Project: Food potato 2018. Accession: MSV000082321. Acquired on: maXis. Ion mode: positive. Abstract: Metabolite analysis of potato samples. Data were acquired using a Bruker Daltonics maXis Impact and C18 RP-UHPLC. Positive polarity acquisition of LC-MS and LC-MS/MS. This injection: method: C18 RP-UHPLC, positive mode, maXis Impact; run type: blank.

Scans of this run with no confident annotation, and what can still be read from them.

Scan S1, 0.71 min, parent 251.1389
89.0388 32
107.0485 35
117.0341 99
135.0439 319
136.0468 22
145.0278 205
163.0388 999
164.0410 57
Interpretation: [M+H]+ of C13H18N2O3, probably Caffeoyl putrescin, NCCCCNC(=O)C=Cc1ccc(O)c(O)c1.
Candidates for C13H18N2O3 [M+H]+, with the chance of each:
  Caffeoyl putrescin, NCCCCNC(=O)C=Cc1ccc(O)c(O)c1 0.88
  not listed 0.12
Fragment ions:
  m/z 117.0341 C8H5O+
  m/z 135.0439 C8H7O2+ from *C=Cc1ccc(O)c(O)c1
  m/z 163.0388 C9H7O3+ caffeoyl acylium

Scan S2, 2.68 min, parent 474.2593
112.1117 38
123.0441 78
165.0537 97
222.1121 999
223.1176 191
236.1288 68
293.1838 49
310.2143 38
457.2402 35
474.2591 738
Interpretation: [M+H]+ of C25H35N3O6, probably Di-dihydrocaffeoyl spermidine, O=C(CCc1ccc(O)c(O)c1)NCCCCNCCCNC(=O)CCc1ccc(O)c(O)c1.
Candidates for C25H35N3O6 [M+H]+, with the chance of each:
  Di-dihydrocaffeoyl spermidine, O=C(CCc1ccc(O)c(O)c1)NCCCCNCCCNC(=O)CCc1ccc(O)c(O)c1 0.80
  NCCCCN(CCCNC(=O)CCc1ccc(O)c(O)c1)C(=O)CCc1ccc(O)c(O)c1 0.06
  NCCCNCCCCN(C(=O)CCc1ccc(O)c(O)c1)C(=O)CCc1ccc(O)c(O)c1 0.03
  NCCCN(CCCCNC(=O)CCc1ccc(O)c(O)c1)C(=O)CCc1ccc(O)c(O)c1 0.03
  not listed 0.08
Fragment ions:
  m/z 123.0441 C7H7O2+ from *Cc1ccc(O)c(O)c1
  m/z 165.0537 C9H9O3+ from *C(=O)CCc1ccc(O)c(O)c1
  m/z 222.1121 C12H16NO3+ from *CCCNC(=O)CCc1ccc(O)c(O)c1
  m/z 236.1288 C13H18NO3+ from *CCCCNC(=O)CCc1ccc(O)c(O)c1
  m/z 293.1838 C16H25N2O3+
  m/z 474.2591 C25H36N3O6+ precursor

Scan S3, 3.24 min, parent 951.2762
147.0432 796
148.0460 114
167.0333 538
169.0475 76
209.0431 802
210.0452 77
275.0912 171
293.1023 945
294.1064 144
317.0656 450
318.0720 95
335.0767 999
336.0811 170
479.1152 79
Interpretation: C43H51O24+; most likely C43H50O24 as [M+H]+. No structure assigned.
Fragment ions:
  m/z 147.0432 C9H7O2+
  m/z 167.0333 C8H7O4+
  m/z 169.0475 C8H9O4+
  m/z 209.0431 C10H9O5+
  m/z 275.0912 C15H15O5+
  m/z 293.1023 C15H17O6+
  m/z 317.0656 C16H13O7+
  m/z 335.0767 C16H15O8+

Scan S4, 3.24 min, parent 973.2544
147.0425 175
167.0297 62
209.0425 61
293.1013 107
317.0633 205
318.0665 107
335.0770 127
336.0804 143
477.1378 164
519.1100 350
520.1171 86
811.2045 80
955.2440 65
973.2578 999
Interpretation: C43H50NaO24+; most likely C43H50O24 as [M+Na]+. No structure assigned. Another ion of the same compound would help confirm this.
Fragment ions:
  m/z 167.0297 C6H8NaO4+
  m/z 335.0770 C16H15O8+
  m/z 955.2440 C43H48NaO23+
  m/z 973.2578 C43H50NaO24+ precursor

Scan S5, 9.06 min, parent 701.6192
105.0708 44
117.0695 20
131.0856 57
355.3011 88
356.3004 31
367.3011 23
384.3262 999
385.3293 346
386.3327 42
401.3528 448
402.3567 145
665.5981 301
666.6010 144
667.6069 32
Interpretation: Tentative composition C44H81N2O4+. Class: Fatty Acyls.
Candidates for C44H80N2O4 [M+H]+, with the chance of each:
  CCCCCCC(O)CCCCCCCCCCC(=O)NCc1cccc(CNC(=O)CCCCCCCCCCC(O)CCCCCC)c1 0.28
  CCCCCCC(O)CCCCCCCCCCC(=O)NCc1ccc(CNC(=O)CCCCCCCCCCC(O)CCCCCC)cc1 0.17
  CCCCCCCC(O)CCCCCCCCCC(=O)NCc1cccc(CNC(=O)CCCCCCCCCC(O)CCCCCCC)c1 0.03
  not listed 0.52
Fragment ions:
  m/z 105.0708 C8H9+
  m/z 131.0856 C10H11+
  m/z 355.3011 C25H39O+
  m/z 384.3262 C26H42NO+
  m/z 401.3528 C26H45N2O+
  m/z 665.5981 C44H77N2O2+

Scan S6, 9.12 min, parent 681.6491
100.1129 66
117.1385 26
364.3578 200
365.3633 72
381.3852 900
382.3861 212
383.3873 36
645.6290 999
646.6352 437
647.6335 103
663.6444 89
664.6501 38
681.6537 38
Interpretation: Tentatively CCCCCCC(O)CCCCCCCCCCC(=O)NCCCCCCNC(=O)CCCCCCCCCCC(O)CCCCCC or a related isomer (C42H84N2O4, [M+H]+).
Candidates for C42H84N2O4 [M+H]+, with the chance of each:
  CCCCCCC(O)CCCCCCCCCCC(=O)NCCCCCCNC(=O)CCCCCCCCCCC(O)CCCCCC 0.51
  CCCCCCCCC(O)CCCCCCCCC(=O)NCCCCCCNC(=O)CCCCCCCCC(O)CCCCCCCC 0.04
  not listed 0.45
Fragment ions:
  m/z 100.1129 C6H14N+
  m/z 364.3578 C24H46NO+
  m/z 381.3852 C24H49N2O+
  m/z 645.6290 C42H81N2O2+
  m/z 681.6537 C42H85N2O4+ precursor

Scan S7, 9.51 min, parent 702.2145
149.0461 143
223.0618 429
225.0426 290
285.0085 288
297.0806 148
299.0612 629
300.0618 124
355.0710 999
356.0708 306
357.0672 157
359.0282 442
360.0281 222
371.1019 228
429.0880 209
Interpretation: Reads as siloxane background ion.

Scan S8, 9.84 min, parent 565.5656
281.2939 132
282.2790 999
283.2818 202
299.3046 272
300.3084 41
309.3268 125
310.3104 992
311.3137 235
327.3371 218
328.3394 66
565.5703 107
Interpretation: [M+H]+ of C36H72N2O2; probably N-[2-(hexadecanoylamino)ethyl]octadecanamide, CCCCCCCCCCCCCCCCCC(=O)NCCNC(=O)CCCCCCCCCCCCCCC or a near isomer.
Candidates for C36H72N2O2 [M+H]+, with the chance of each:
  N-[2-(hexadecanoylamino)ethyl]octadecanamide, CCCCCCCCCCCCCCCCCC(=O)NCCNC(=O)CCCCCCCCCCCCCCC 0.73
  not listed 0.27
Fragment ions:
  m/z 281.2939 C18H37N2+
  m/z 282.2790 C18H36NO+
  m/z 299.3046 C18H39N2O+
  m/z 309.3268 C20H41N2+
  m/z 310.3104 C20H40NO+
  m/z 327.3371 C20H43N2O+
  m/z 565.5703 C36H73N2O2+ precursor

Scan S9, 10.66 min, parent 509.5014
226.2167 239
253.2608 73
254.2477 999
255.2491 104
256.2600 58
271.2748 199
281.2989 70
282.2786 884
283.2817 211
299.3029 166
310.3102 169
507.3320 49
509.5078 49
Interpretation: Tentatively N-[2-(tetradecanoylamino)ethyl]hexadecanamide, CCCCCCCCCCCCCCCC(=O)NCCNC(=O)CCCCCCCCCCCCC or a related isomer (C32H64N2O2, [M+H]+).
Candidates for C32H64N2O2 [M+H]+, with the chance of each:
  N-[2-(tetradecanoylamino)ethyl]hexadecanamide, CCCCCCCCCCCCCCCC(=O)NCCNC(=O)CCCCCCCCCCCCC 0.50
  not listed 0.50
Fragment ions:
  m/z 226.2167 C14H28NO+
  m/z 253.2608 C16H33N2+
  m/z 254.2477 C16H32NO+
  m/z 271.2748 C16H35N2O+
  m/z 282.2786 C18H36NO+
  m/z 299.3029 C18H39N2O+
  m/z 310.3102 C20H40NO+
  m/z 509.5078 C32H65N2O2+ precursor

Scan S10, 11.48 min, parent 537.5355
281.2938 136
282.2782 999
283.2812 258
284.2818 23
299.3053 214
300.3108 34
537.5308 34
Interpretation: Tentatively N-[2-(hexadecanoylamino)ethyl]hexadecanamide, CCCCCCCCCCCCCCCC(=O)NCCNC(=O)CCCCCCCCCCCCCCC or a related isomer (C34H68N2O2, [M+H]+). Class: Fatty Acyls.
Candidates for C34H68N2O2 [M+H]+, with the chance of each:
  N-[2-(hexadecanoylamino)ethyl]hexadecanamide, CCCCCCCCCCCCCCCC(=O)NCCNC(=O)CCCCCCCCCCCCCCC 0.68
  not listed 0.32
Fragment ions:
  m/z 281.2938 C18H37N2+
  m/z 282.2782 C18H36NO+
  m/z 299.3053 C18H39N2O+
  m/z 537.5308 C34H69N2O2+ precursor

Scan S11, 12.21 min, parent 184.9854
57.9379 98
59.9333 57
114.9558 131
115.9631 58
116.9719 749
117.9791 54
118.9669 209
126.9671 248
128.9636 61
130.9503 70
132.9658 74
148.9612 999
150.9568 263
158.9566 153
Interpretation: Reads as inorganic or metal-containing ion.
